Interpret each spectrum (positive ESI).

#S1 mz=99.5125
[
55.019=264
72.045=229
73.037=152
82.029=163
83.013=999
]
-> Not annotated. tR 4.6 min.

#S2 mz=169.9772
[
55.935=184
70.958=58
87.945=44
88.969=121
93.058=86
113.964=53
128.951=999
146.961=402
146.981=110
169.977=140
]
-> Likely inorganic or metal-containing ion. (p = 0.80). tR 4.6 min.

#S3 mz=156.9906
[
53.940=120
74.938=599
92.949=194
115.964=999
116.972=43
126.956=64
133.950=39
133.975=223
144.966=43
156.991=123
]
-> Likely inorganic or metal-containing ion. (p = 0.80). tR 4.6 min.

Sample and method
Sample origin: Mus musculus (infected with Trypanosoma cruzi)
Instrument: Q Exactive
Latitude and longitude as deposited: 35.19 N, 97.44 W
Extract: methanol (100%)
Health: acute Chagas disease
Treatment: carnitine
Method: polar C18, positive mode, Q Exactive
Material: blood plasma
Data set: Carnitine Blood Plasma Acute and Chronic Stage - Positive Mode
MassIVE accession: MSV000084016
